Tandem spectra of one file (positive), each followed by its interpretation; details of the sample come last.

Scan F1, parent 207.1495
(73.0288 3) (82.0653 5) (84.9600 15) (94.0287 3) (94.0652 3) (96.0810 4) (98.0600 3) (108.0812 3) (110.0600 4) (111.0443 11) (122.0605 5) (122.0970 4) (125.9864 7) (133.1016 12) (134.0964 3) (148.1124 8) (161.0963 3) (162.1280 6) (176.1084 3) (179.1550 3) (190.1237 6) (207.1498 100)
Composition C12H19N2O+; not identified further. (p = 0.90). It comes off at 220 s.
Peaks: m/z 207.1498 C12H19N2O+ (precursor); m/z 190.1237 C12H16NO+; m/z 179.1550 C11H19N2+; m/z 176.1084 C11H14NO+; m/z 162.1280 C11H16N+; m/z 161.0963 C11H13O+; m/z 148.1124 C10H14N+; m/z 134.0964 C9H12N+; m/z 133.1016 C10H13+; m/z 122.0970 C8H12N+; m/z 122.0605 C7H8NO+; m/z 110.0600 C6H8NO+; m/z 108.0812 C7H10N+; m/z 98.0600 C5H8NO+; m/z 96.0810 C6H10N+; m/z 94.0652 C6H8N+; m/z 94.0287 C5H4NO+; m/z 82.0653 C5H8N+

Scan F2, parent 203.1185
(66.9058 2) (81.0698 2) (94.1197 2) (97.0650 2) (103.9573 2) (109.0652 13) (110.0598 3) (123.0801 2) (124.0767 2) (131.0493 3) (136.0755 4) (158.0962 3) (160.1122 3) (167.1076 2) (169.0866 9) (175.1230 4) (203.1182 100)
C12H15N2O+; most likely C12H14N2O as [M+H]+. No structure assigned. A better scan would help confirm this. (p = 0.78). It comes off at 224 s.
Peaks: m/z 203.1182 C12H15N2O+ (precursor); m/z 175.1230 C11H15N2+; m/z 160.1122 C11H14N+; m/z 158.0962 C11H12N+; m/z 136.0755 C8H10NO+; m/z 131.0493 C9H7O+; m/z 124.0767 C7H10NO+; m/z 123.0801 C8H11O+; m/z 110.0598 C6H8NO+; m/z 109.0652 C7H9O+; m/z 97.0650 C6H9O+; m/z 81.0698 C6H9+

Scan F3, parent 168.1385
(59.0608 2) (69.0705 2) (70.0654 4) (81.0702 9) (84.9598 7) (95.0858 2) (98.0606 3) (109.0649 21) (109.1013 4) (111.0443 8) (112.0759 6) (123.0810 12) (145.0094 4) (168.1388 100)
C10H18NO+; most likely C10H17NO as [M+H]+. No structure assigned. (p = 0.87). It comes off at 226 s.
Peaks: m/z 168.1388 C10H18NO+ (precursor); m/z 123.0810 C8H11O+; m/z 112.0759 C6H10NO+; m/z 109.1013 C8H13+; m/z 109.0649 C7H9O+; m/z 98.0606 C5H8NO+; m/z 95.0858 C7H11+; m/z 81.0702 C6H9+; m/z 70.0654 C4H8N+; m/z 69.0705 C5H9+

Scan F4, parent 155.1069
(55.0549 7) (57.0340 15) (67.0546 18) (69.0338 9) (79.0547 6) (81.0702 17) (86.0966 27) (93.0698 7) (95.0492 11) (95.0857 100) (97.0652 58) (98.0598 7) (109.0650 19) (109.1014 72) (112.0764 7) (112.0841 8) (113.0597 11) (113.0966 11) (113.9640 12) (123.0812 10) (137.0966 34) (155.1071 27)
Losses from the precursor: H2O to 137.0966, CH2O2 to 109.1014, C2H6O to 109.0650, C2H4O2 to 95.0857. Low-mass fragments fit 137.0966 C9H13O+, 123.0812 C8H11O+, 113.0966 C7H13O+, 113.0597 C6H9O2+, 112.0764 C6H10NO+, 109.1014 C8H13+, 109.0650 C7H9O+, 97.0652 C6H9O+, 95.0857 C7H11+, 95.0492 C6H7O+, 93.0698 C7H9+, 86.0966 C5H12N+, 81.0702 C6H9+, 79.0547 C6H7+, 69.0338 C4H5O+, 67.0546 C5H7+, 57.0340 C3H5O+. Possible markers: 86.0966 (leucine or isoleucine immonium). It comes off at 227 s.

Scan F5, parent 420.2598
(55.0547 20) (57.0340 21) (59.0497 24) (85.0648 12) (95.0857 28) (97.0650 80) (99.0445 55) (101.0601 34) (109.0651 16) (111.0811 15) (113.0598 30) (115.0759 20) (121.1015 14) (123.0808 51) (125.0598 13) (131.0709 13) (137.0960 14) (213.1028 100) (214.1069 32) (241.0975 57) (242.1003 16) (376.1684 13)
C20H38NO8+; most likely C20H34O8 as [M+NH4]+. No structure assigned. (p = 0.90). It comes off at 229 s.
Peaks: m/z 137.0960 C9H13O+; m/z 131.0709 C6H11O3+; m/z 125.0598 C7H9O2+; m/z 123.0808 C8H11O+; m/z 121.1015 C9H13+; m/z 115.0759 C6H11O2+; m/z 113.0598 C6H9O2+; m/z 111.0811 C7H11O+; m/z 109.0651 C7H9O+; m/z 101.0601 C5H9O2+; m/z 99.0445 C5H7O2+; m/z 97.0650 C6H9O+; m/z 95.0857 C7H11+; m/z 85.0648 C5H9O+; m/z 59.0497 C3H7O+; m/z 57.0340 C3H5O+; m/z 55.0547 C4H7+

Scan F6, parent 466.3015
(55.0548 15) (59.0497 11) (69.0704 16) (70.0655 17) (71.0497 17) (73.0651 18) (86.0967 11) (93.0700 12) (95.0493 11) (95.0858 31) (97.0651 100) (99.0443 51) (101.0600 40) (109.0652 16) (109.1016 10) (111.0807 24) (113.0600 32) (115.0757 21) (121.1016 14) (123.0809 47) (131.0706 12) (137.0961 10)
C22H44NO9+; most likely C22H40O9 as [M+NH4]+. No structure assigned. (p = 0.89). It comes off at 230 s.
Peaks: m/z 137.0961 C9H13O+; m/z 131.0706 C6H11O3+; m/z 123.0809 C8H11O+; m/z 121.1016 C9H13+; m/z 115.0757 C6H11O2+; m/z 113.0600 C6H9O2+; m/z 111.0807 C7H11O+; m/z 109.1016 C8H13+; m/z 109.0652 C7H9O+; m/z 101.0600 C5H9O2+; m/z 99.0443 C5H7O2+; m/z 97.0651 C6H9O+; m/z 95.0858 C7H11+; m/z 95.0493 C6H7O+; m/z 93.0700 C7H9+; m/z 73.0651 C4H9O+; m/z 71.0497 C4H7O+; m/z 69.0704 C5H9+; m/z 59.0497 C3H7O+; m/z 55.0548 C4H7+

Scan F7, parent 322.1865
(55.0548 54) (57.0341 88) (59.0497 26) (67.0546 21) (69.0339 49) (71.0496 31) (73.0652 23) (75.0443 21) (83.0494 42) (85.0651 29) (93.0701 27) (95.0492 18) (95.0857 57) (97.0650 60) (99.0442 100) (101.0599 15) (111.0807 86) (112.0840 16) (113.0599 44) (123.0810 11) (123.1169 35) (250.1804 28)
C14H28NO7+; most likely C14H24O7 as [M+NH4]+. No structure assigned. (p = 0.74). It comes off at 233 s.
Peaks: m/z 123.1169 C9H15+; m/z 123.0810 C8H11O+; m/z 113.0599 C6H9O2+; m/z 111.0807 C7H11O+; m/z 101.0599 C5H9O2+; m/z 99.0442 C5H7O2+; m/z 97.0650 C6H9O+; m/z 95.0857 C7H11+; m/z 95.0492 C6H7O+; m/z 93.0701 C7H9+; m/z 85.0651 C5H9O+; m/z 83.0494 C5H7O+; m/z 75.0443 C3H7O2+; m/z 73.0652 C4H9O+; m/z 71.0496 C4H7O+; m/z 69.0339 C4H5O+; m/z 67.0546 C5H7+; m/z 59.0497 C3H7O+; m/z 57.0341 C3H5O+; m/z 55.0548 C4H7+

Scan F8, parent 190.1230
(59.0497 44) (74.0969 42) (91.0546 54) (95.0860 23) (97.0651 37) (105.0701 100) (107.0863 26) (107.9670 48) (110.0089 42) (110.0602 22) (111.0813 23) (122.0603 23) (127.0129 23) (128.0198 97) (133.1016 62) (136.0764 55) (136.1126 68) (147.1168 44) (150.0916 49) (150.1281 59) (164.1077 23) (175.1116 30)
Composition C12H16NO+; not identified further. A better scan would help confirm this. (p = 0.97). It comes off at 233 s.
Peaks: m/z 164.1077 C10H14NO+; m/z 150.0916 C9H12NO+; m/z 147.1168 C11H15+; m/z 136.1126 C9H14N+; m/z 136.0764 C8H10NO+; m/z 133.1016 C10H13+; m/z 122.0603 C7H8NO+; m/z 111.0813 C7H11O+; m/z 110.0602 C6H8NO+; m/z 107.0863 C8H11+; m/z 105.0701 C8H9+; m/z 97.0651 C6H9O+; m/z 95.0860 C7H11+; m/z 91.0546 C7H7+; m/z 74.0969 C4H12N+; m/z 59.0497 C3H7O+

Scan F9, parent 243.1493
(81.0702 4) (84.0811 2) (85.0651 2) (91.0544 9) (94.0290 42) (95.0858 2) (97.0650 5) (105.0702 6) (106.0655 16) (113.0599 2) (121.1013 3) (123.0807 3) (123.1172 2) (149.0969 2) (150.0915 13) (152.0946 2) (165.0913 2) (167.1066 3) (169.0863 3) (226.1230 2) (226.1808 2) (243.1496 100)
C15H19N2O+; most likely C15H18N2O as [M+H]+. No structure assigned. (p = 0.84). It comes off at 242 s.
Peaks: m/z 243.1496 C15H19N2O+ (precursor); m/z 226.1230 C15H16NO+; m/z 150.0915 C9H12NO+; m/z 149.0969 C10H13O+; m/z 123.1172 C9H15+; m/z 123.0807 C8H11O+; m/z 121.1013 C9H13+; m/z 106.0655 C7H8N+; m/z 105.0702 C8H9+; m/z 97.0650 C6H9O+; m/z 95.0858 C7H11+; m/z 94.0290 C5H4NO+; m/z 91.0544 C7H7+; m/z 85.0651 C5H9O+; m/z 84.0811 C5H10N+; m/z 81.0702 C6H9+

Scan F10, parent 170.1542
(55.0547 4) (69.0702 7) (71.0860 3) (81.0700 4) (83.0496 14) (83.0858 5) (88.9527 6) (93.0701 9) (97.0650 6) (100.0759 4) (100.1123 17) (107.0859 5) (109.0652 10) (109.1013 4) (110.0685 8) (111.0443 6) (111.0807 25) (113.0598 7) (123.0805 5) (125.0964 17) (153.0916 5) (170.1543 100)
C10H20NO+; most likely C10H19NO as [M+H]+. No structure assigned. (p = 0.90). It comes off at 242 s.
Peaks: m/z 170.1543 C10H20NO+ (precursor); m/z 125.0964 C8H13O+; m/z 111.0807 C7H11O+; m/z 109.1013 C8H13+; m/z 107.0859 C8H11+; m/z 100.1123 C6H14N+; m/z 100.0759 C5H10NO+; m/z 97.0650 C6H9O+; m/z 93.0701 C7H9+; m/z 83.0858 C6H11+; m/z 83.0496 C5H7O+; m/z 81.0700 C6H9+; m/z 71.0860 C5H11+; m/z 69.0702 C5H9+; m/z 55.0547 C4H7+

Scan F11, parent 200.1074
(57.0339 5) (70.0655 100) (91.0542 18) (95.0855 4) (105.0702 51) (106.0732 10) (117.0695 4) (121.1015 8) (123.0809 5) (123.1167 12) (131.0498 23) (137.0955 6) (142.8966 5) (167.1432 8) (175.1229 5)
C13H14NO+; most likely C13H13NO as [M+H]+. No structure assigned. A better scan would help confirm this. (p = 0.84). It comes off at 244 s.
Peaks: m/z 131.0498 C9H7O+; m/z 123.0809 C8H11O+; m/z 117.0695 C9H9+; m/z 105.0702 C8H9+; m/z 95.0855 C7H11+; m/z 91.0542 C7H7+; m/z 70.0655 C4H8N+; m/z 57.0339 C3H5O+

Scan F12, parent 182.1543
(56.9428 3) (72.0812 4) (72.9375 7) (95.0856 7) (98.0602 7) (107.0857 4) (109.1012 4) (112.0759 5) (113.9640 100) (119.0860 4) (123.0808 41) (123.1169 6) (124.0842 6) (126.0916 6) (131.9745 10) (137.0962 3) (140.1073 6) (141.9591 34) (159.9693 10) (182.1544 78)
Best ion formula, uncertain: C11H20NO+. Some main peaks are unassigned, so the spectrum may be mixed. It comes off at 246 s.

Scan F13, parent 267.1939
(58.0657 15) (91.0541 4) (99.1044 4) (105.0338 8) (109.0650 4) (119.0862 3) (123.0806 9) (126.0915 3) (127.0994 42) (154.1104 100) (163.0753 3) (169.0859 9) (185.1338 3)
Low-mass fragments fit 123.0806 C8H11O+, 58.0657 C3H8N+. It comes off at 248 s.

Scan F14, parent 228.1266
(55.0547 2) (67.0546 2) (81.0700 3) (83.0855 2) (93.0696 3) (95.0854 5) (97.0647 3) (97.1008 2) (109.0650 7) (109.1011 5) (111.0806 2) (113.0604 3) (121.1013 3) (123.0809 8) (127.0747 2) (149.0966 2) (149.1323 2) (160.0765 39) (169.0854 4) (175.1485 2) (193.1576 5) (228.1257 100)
Low-mass fragments fit 121.1013 C9H13+, 109.1011 C8H13+, 95.0854 C7H11+, 93.0696 C7H9+, 83.0855 C6H11+, 81.0700 C6H9+. Formula candidates: C11H19ClN3+ (score 0.12, explains 55%). It comes off at 252 s.

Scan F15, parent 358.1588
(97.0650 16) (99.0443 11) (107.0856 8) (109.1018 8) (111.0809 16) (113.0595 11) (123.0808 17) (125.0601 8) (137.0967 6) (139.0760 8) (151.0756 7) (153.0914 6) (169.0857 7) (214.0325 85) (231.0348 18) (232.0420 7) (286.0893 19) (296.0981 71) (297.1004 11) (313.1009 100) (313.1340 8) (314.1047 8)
Losses from the precursor: C2H7N to 313.1009. Formula candidates: C19H24N3O2S+ (score 0.77, explains 74%). The first would be C19H23N3O2S as [M+H]+. If C19H24N3O2S+: assigned ions: 313.1009 C17H17N2O2S+, 214.0325 C12H8NOS+, 153.0914 C9H13O2+, 151.0756 C9H11O2+, 139.0760 C8H11O2+, 137.0967 C9H13O+, 125.0601 C7H9O2+, 123.0808 C8H11O+, 113.0595 C6H9O2+, 111.0809 C7H11O+, 109.1018 C8H13+, 107.0856 C8H11+, 99.0443 C5H7O2+, 97.0650 C6H9O+. It comes off at 253 s.

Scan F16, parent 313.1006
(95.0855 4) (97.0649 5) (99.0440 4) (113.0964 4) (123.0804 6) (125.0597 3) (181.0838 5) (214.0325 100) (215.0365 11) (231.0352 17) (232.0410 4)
Low-mass fragments fit 123.0804 C8H11O+. Formula candidates: C17H17N2O2S+ (score 0.33, explains 78%). It comes off at 261 s.

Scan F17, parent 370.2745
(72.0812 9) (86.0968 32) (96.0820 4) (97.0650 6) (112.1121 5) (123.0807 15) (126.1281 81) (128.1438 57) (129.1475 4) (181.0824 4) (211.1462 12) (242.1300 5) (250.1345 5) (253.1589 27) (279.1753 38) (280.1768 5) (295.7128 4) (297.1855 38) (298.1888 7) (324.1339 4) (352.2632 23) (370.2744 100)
Best ion formula, uncertain: C24H36NO2+. (p = 0.76). It comes off at 265 s.
Peaks: m/z 370.2744 C24H36NO2+ (precursor); m/z 297.1855 C20H25O2+; m/z 253.1589 C18H21O+; m/z 128.1438 C8H18N+; m/z 126.1281 C8H16N+; m/z 123.0807 C8H11O+; m/z 112.1121 C7H14N+; m/z 97.0650 C6H9O+; m/z 86.0968 C5H12N+; m/z 72.0812 C4H10N+

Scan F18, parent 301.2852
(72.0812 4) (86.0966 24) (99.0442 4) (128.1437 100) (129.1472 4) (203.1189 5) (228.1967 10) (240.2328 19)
Best ion formula, uncertain: C17H37N2O2+. (p = 0.75). It comes off at 270 s.
Peaks: m/z 240.2328 C15H30NO+; m/z 228.1967 C13H26NO2+; m/z 128.1437 C8H18N+; m/z 86.0966 C5H12N+; m/z 72.0812 C4H10N+

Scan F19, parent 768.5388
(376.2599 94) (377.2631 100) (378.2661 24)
Composition C42H70N7O6+; not identified further. This ion alone may not settle the call. It comes off at 294 s.

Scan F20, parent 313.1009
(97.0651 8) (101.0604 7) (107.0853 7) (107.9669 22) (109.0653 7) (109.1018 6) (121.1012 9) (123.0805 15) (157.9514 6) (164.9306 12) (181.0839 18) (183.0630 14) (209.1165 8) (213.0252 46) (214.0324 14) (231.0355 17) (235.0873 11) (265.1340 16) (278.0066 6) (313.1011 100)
Low-mass fragments fit 121.1012 C9H13+, 109.1018 C8H13+, 109.0653 C7H9O+, 107.0853 C8H11+, 101.0604 C5H9O2+, 97.0651 C6H9O+. It comes off at 296 s.

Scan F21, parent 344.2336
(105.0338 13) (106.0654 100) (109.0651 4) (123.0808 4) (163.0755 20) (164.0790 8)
Best ion formula, uncertain: C20H30N3O2+. (p = 0.57). It comes off at 301 s.
Peaks: m/z 163.0755 C10H11O2+; m/z 106.0654 C7H8N+; m/z 105.0338 C7H5O+

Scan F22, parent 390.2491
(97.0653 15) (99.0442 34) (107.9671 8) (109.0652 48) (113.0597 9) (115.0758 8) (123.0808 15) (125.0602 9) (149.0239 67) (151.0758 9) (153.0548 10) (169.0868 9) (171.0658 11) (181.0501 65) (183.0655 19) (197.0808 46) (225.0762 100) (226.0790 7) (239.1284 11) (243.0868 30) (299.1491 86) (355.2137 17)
Best ion formula, uncertain: C19H36NO7+. A better scan would help confirm this. (p = 0.80). It comes off at 322 s.
Peaks: m/z 197.0808 C10H13O4+; m/z 183.0655 C9H11O4+; m/z 181.0501 C9H9O4+; m/z 171.0658 C8H11O4+; m/z 169.0868 C9H13O3+; m/z 153.0548 C8H9O3+; m/z 151.0758 C9H11O2+; m/z 149.0239 C8H5O3+; m/z 125.0602 C7H9O2+; m/z 123.0808 C8H11O+; m/z 115.0758 C6H11O2+; m/z 113.0597 C6H9O2+; m/z 109.0652 C7H9O+; m/z 99.0442 C5H7O2+; m/z 97.0653 C6H9O+

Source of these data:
Species: Homo sapiens
MS platform: Q Exactive
Method: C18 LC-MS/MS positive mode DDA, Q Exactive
Treatment: hydrogen peroxide bleaching
Material: tooth crown (enamel and dentin)
Study: phase 3 300 human teeth samples
MassIVE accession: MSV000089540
